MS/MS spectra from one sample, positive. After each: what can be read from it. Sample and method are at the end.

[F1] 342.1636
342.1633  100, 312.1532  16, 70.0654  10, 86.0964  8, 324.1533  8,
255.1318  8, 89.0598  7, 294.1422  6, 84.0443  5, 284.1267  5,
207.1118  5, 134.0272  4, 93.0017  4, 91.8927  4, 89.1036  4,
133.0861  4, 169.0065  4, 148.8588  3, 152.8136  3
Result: Best ion formula, uncertain: C13H25N3NaO6+. tR 1.0 min.
Assigned peaks: 342.1633: C13H25N3NaO6+ (precursor) | 324.1533: C13H23N3NaO5+ (H2O lost) | 312.1532: C12H23N3NaO5+ (CH2O lost) | 294.1422: C12H21N3NaO4+ (CH4O2 lost) | 255.1318: C10H20N2NaO4+ (C3H5NO2 lost) | 133.0861: C6H13O3+ | 89.0598: C4H9O2+ | 86.0964: C5H12N+ | 84.0443: C4H6NO+ | 70.0654: C4H8N+

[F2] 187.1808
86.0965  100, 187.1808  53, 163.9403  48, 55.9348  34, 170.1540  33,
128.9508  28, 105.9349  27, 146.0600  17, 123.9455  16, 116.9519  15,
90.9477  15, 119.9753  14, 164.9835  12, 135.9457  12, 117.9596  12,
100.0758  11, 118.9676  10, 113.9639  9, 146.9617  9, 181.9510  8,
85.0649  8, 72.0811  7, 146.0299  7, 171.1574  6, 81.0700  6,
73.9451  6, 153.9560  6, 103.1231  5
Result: Likely formula C10H22N2O ([M+H]+, ion C10H23N2O+). Much of the strong signal is not assigned to this ion. tR 1.0 min.

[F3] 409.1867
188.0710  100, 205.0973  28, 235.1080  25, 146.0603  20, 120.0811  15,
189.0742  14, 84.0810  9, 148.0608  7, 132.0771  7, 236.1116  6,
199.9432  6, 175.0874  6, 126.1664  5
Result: Likely formula C22H24N4O4 ([M+H]+, ion C22H25N4O4+). Class: Carboxylic acids and derivatives. tR 1.1 min.
Assigned peaks: 235.1080: C12H15N2O3+ | 205.0973: C11H13N2O2+ | 188.0710: C11H10NO2+ | 175.0874: C10H11N2O+ | 148.0608: C5H10NO4+ | 146.0603: C9H8NO+ | 132.0771: C4H10N3O2+ | 120.0811: C8H10N+ | 84.0810: C5H10N+
Candidates for C22H24N4O4 [M+H]+, with the chance of each: NCC(=O)NC(Cc1ccccc1)C(=O)NC(Cc1c[nH]c2ccccc12)C(=O)O (0.33) | NC(Cc1ccccc1)C(=O)NCC(=O)NC(Cc1c[nH]c2ccccc12)C(=O)O (0.09) | other (0.58)

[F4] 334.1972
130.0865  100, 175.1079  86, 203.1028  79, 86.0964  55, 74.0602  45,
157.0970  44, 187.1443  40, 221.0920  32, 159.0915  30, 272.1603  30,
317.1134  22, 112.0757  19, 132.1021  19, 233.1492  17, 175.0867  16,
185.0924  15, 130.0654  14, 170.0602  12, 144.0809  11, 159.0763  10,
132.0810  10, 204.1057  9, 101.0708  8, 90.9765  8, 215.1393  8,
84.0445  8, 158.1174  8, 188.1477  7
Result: Tentatively Thr-Thr-Leu, CC(C)CC(NC(=O)C(NC(=O)C(N)C(C)O)C(C)O)C(=O)O or a related isomer (C14H27N3O6, [M+H]+). tR 1.1 min.
Assigned peaks: 272.1603: C12H22N3O4+ (C2H6O2 lost) | 233.1492: C10H21N2O4+ | 221.0920: C11H13N2O3+ | 215.1393: C10H19N2O3+ | 203.1028: C8H15N2O4+ | 187.1443: C9H19N2O2+ | 185.0924: C8H13N2O3+ | 175.1079: C7H15N2O3+ | 175.0867: C10H11N2O+ | 170.0602: C11H8NO+ | 159.0915: C10H11N2+ | 159.0763: C6H11N2O3+ | 158.1174: C8H16NO2+ | 157.0970: C7H13N2O2+ | 144.0809: C10H10N+ | 132.1021: C6H14NO2+ | 132.0810: C9H10N+ | 130.0865: C6H12NO2+ | 130.0654: C9H8N+ | 112.0757: C6H10NO+ | 101.0708: C4H9N2O+ | 86.0964: C5H12N+ | 84.0445: C4H6NO+ | 74.0602: C3H8NO+
Candidates for C14H27N3O6 [M+H]+, with the chance of each: Thr-Thr-Leu, CC(C)CC(NC(=O)C(NC(=O)C(N)C(C)O)C(C)O)C(=O)O (0.19) | Thr-Thr-Ile, CCC(C)C(NC(=O)C(NC(=O)C(N)C(C)O)C(C)O)C(=O)O (0.07) | other (0.74)

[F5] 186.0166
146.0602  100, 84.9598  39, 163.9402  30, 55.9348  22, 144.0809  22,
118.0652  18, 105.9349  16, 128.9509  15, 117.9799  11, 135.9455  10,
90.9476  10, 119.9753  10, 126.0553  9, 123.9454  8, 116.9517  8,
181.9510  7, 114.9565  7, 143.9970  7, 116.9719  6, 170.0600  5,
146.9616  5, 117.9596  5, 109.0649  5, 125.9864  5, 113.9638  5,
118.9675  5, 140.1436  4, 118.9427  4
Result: Reads as inorganic or metal-containing ion. tR 1.1 min.

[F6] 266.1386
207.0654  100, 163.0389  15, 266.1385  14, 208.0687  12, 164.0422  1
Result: Likely formula C14H20NO4 ([M]+, ion C14H20NO4+). tR 1.1 min.
Assigned peaks: 266.1385: C14H20NO4+ (precursor) | 207.0654: C11H11O4+ (C3H9N lost) | 163.0389: C9H7O3+
Candidates for C14H20NO4 [M]+, with the chance of each: Caffeoylcholine, C[N+](C)(C)CCOC(=O)C=Cc1ccc(O)c(O)c1 (0.32) | other (0.68)

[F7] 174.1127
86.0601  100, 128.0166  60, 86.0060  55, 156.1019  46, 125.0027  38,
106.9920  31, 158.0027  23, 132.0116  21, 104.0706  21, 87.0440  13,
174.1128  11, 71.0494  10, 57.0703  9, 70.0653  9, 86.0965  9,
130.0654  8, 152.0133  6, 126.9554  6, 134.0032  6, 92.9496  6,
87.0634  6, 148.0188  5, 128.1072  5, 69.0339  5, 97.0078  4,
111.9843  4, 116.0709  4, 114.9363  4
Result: Likely formula C8H15NO3 ([M+H]+, ion C8H16NO3+). tR 1.3 min.

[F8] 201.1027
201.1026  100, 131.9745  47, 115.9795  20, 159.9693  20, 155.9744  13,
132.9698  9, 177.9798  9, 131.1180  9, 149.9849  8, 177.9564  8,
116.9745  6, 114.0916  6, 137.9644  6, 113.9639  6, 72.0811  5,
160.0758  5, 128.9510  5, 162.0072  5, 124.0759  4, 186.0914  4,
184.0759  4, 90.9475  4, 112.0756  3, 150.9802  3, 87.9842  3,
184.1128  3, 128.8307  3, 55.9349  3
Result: Unknown. tR 1.4 min.

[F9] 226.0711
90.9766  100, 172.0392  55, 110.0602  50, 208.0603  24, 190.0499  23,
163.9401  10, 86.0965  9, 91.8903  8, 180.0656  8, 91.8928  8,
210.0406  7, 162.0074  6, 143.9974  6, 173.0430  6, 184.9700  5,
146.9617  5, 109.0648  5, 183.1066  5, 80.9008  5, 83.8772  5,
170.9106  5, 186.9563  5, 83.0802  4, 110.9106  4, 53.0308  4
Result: Likely formula C10H11NO5 ([M+H]+, ion C10H12NO5+). tR 2.1 min.
Assigned peaks: 210.0406: C9H8NO5+ (CH4 lost) | 208.0603: C10H10NO4+ (H2O lost) | 190.0499: C10H8NO3+ (2 H2O lost) | 180.0656: C9H10NO3+ (CH2O2 lost) | 172.0392: C10H6NO2+ (3 H2O lost) | 110.0602: C6H8NO+ | 109.0648: C7H9O+

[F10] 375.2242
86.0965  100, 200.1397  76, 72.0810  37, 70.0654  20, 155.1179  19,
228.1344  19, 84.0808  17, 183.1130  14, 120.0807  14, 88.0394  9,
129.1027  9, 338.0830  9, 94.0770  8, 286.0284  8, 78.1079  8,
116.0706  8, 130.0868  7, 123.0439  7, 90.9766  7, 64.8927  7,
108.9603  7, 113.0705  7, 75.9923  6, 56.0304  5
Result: Best ion formula, uncertain: C16H31N4O6+. This ion alone may not settle the call. tR 2.2 min.
Assigned peaks: 228.1344: C10H18N3O3+ | 200.1397: C9H18N3O2+ | 183.1130: C9H15N2O2+ | 155.1179: C8H15N2O+ | 130.0868: C6H12NO2+ | 129.1027: C6H13N2O+ | 123.0439: C7H7O2+ | 120.0807: C8H10N+ | 116.0706: C5H10NO2+ | 113.0705: C5H9N2O+ | 88.0394: C3H6NO2+ | 86.0965: C5H12N+ | 84.0808: C5H10N+ | 72.0810: C4H10N+ | 70.0654: C4H8N+

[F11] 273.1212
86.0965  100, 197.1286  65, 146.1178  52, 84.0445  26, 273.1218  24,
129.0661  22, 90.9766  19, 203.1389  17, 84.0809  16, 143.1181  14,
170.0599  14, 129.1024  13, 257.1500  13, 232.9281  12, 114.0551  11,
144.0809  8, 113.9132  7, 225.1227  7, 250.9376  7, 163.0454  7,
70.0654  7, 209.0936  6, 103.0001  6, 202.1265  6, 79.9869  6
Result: Likely formula C13H18N2O3 ([M+Na]+, ion C13H18N2NaO3+). Class: Carboxylic acids and derivatives. This ion alone may not settle the call. tR 2.2 min.
Assigned peaks: 273.1218: C13H18N2NaO3+ (precursor) | 225.1227: C11H17N2O3+ (C2HNa lost) | 197.1286: C10H17N2O2+ (C3HNaO lost) | 170.0599: C11H8NO+ | 146.1178: C7H16NO2+ | 144.0809: C10H10N+ | 143.1181: C7H15N2O+ | 129.1024: C6H13N2O+ | 129.0661: C5H9N2O2+ | 114.0551: C5H8NO2+ | 86.0965: C5H12N+ | 84.0809: C5H10N+ | 84.0445: C4H6NO+ | 70.0654: C4H8N+

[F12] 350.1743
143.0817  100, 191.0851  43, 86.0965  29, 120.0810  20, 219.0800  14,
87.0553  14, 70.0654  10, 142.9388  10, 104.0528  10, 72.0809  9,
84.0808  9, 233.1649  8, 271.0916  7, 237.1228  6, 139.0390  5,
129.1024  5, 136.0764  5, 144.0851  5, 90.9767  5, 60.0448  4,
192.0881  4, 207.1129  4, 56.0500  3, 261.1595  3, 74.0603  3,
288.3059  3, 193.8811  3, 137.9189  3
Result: Likely formula C14H27N3O5S ([M+H]+, ion C14H28N3O5S+). Class: Carboxylic acids and derivatives. tR 2.3 min.
Assigned peaks: 237.1228: C12H17N2O3+ | 219.0800: C8H15N2O3S+ | 191.0851: C7H15N2O2S+ | 143.0817: C6H11N2O2+ | 139.0390: C7H7O3+ | 136.0764: C8H10NO+ | 129.1024: C6H13N2O+ | 120.0810: C8H10N+ | 104.0528: C4H10NS+ | 87.0553: C3H7N2O+ | 86.0965: C5H12N+ | 84.0808: C5H10N+ | 72.0809: C4H10N+ | 70.0654: C4H8N+
Candidates for C14H27N3O5S [M+H]+, with the chance of each: Ser-Met-Leu, CSCCC(NC(=O)C(N)CO)C(=O)NC(CC(C)C)C(=O)O (0.20) | Ser-Met-Ile, CCC(C)C(NC(=O)C(CCSC)NC(=O)C(N)CO)C(=O)O (0.10) | other (0.70)

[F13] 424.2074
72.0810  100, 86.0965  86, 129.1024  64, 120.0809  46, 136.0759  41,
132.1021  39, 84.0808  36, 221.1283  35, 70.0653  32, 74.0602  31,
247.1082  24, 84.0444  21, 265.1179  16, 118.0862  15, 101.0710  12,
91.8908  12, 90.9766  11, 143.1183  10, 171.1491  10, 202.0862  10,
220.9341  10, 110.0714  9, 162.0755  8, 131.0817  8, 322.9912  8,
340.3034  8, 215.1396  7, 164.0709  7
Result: Likely formula C20H29N3O7 ([M+H]+, ion C20H30N3O7+). This scan alone may not settle the call. tR 2.4 min.
Assigned peaks: 265.1179: C13H17N2O4+ | 247.1082: C13H15N2O3+ | 221.1283: C12H17N2O2+ | 215.1396: C10H19N2O3+ | 202.0862: C12H12NO2+ | 171.1491: C9H19N2O+ | 164.0709: C9H10NO2+ | 162.0755: C6H12NO4+ | 143.1183: C7H15N2O+ | 136.0759: C8H10NO+ | 132.1021: C6H14NO2+ | 131.0817: C5H11N2O2+ | 129.1024: C6H13N2O+ | 120.0809: C8H10N+ | 118.0862: C5H12NO2+ | 110.0714: C5H8N3+ | 101.0710: C4H9N2O+ | 86.0965: C5H12N+ | 84.0808: C5H10N+ | 84.0444: C4H6NO+ | 74.0602: C3H8NO+ | 72.0810: C4H10N+ | 70.0653: C4H8N+

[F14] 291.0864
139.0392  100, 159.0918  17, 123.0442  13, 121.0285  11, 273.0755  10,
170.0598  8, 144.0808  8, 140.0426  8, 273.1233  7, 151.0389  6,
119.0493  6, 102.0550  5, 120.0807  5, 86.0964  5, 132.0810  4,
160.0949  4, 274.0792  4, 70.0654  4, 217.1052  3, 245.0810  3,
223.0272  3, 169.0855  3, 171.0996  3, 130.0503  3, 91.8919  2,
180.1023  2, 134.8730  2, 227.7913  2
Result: Likely formula C15H14O6 ([M+H]+, ion C15H15O6+). tR 2.5 min.
Assigned peaks: 273.0755: C15H13O5+ (H2O lost) | 151.0389: C8H7O3+ | 139.0392: C7H7O3+ | 123.0442: C7H7O2+ | 121.0285: C7H5O2+ | 119.0493: C8H7O+
Candidates for C15H14O6 [M+H]+, with the chance of each: epicatechin, Oc1cc(O)c2c(c1)OC(c1ccc(O)c(O)c1)C(O)C2 (0.07) | Robinetinidol, Oc1ccc2c(c1)OC(c1cc(O)c(O)c(O)c1)C(O)C2 (0.04) | other (0.89)

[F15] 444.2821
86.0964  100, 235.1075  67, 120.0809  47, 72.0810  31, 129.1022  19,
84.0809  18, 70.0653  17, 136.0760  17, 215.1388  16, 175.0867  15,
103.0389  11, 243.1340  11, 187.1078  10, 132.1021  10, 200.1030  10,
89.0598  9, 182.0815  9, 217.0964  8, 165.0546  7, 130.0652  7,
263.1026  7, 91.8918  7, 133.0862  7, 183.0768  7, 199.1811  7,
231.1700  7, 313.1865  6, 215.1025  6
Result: Likely formula C20H37N5O6 ([M+H]+, ion C20H38N5O6+). This scan alone may not settle the call. tR 2.5 min.
Assigned peaks: 313.1865: C14H25N4O4+ | 243.1340: C11H19N2O4+ | 235.1075: C12H15N2O3+ | 231.1700: C11H23N2O3+ | 217.0964: C12H13N2O2+ | 215.1388: C10H19N2O3+ | 215.1025: C9H15N2O4+ | 200.1030: C8H14N3O3+ | 199.1811: C11H23N2O+ | 187.1078: C8H15N2O3+ | 183.0768: C8H11N2O3+ | 182.0815: C9H12NO3+ | 175.0867: C10H11N2O+ | 165.0546: C9H9O3+ | 136.0760: C8H10NO+ | 133.0862: C6H13O3+ | 132.1021: C6H14NO2+ | 130.0652: C9H8N+ | 129.1022: C6H13N2O+ | 120.0809: C8H10N+ | 103.0389: C4H7O3+ | 89.0598: C4H9O2+ | 86.0964: C5H12N+ | 84.0809: C5H10N+ | 72.0810: C4H10N+ | 70.0653: C4H8N+

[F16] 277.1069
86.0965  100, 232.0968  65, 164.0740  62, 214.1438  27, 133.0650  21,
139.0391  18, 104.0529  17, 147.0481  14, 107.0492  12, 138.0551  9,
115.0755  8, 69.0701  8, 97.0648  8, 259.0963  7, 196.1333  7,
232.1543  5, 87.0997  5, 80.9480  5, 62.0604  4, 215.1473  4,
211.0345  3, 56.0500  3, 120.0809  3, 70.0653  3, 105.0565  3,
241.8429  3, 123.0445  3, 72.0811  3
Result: Fragments with one fitting formula: 139.0391 C7H7O3+, 138.0551 C7H8NO2+, 115.0755 C6H11O2+, 107.0492 C7H7O+, 97.0648 C6H9O+, 86.0965 C5H12N+, 69.0701 C5H9+. tR 2.5 min.

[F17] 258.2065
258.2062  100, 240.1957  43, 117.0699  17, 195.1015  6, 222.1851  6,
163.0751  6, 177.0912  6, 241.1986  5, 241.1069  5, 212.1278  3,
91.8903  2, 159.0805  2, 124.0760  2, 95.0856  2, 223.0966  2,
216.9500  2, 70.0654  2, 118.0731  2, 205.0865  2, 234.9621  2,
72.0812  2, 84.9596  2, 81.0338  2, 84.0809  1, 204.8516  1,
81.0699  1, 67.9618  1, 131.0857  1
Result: Likely formula C14H27NO3 ([M+H]+, ion C14H28NO3+). tR 2.5 min.
Assigned peaks: 258.2062: C14H28NO3+ (precursor) | 240.1957: C14H26NO2+ (H2O lost) | 222.1851: C14H24NO+ (2 H2O lost) | 124.0760: C7H10NO+ | 117.0699: C9H9+ | 95.0856: C7H11+ | 72.0812: C4H10N+ | 70.0654: C4H8N+
Candidates for C14H27NO3 [M+H]+, with the chance of each: CC1NC(CCCCCCCC(=O)O)CCC1O (0.14) | other (0.86)

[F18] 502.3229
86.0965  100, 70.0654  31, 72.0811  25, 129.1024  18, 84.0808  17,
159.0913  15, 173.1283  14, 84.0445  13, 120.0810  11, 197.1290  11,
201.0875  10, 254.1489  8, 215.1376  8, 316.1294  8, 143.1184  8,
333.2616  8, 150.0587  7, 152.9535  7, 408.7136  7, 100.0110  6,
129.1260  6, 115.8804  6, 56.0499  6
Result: Best ion formula, uncertain: C23H44N5O7+. tR 2.7 min.
Assigned peaks: 201.0875: C8H13N2O4+ | 197.1290: C10H17N2O2+ | 173.1283: C8H17N2O2+ | 159.0913: C10H11N2+ | 143.1184: C7H15N2O+ | 129.1024: C6H13N2O+ | 120.0810: C8H10N+ | 86.0965: C5H12N+ | 84.0808: C5H10N+ | 84.0445: C4H6NO+ | 72.0811: C4H10N+ | 70.0654: C4H8N+ | 56.0499: C3H6N+

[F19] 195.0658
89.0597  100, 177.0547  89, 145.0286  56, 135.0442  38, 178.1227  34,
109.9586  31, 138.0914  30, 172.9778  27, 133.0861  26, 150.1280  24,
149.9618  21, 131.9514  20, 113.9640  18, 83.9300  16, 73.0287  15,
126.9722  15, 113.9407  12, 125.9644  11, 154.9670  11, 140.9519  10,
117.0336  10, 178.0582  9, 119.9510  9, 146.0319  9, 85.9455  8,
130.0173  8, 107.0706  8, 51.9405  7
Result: Best ion formula, uncertain: C10H11O4+. tR 2.8 min.

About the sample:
Source: Homo sapiens
MS platform: Q Exactive
Study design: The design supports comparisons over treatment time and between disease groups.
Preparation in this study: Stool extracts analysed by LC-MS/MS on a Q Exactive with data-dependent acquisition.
Time: week 14
Material: feces
Clinical group: inflammatory bowel disease
Title: Untargeted Metabolomics Samples UCSD
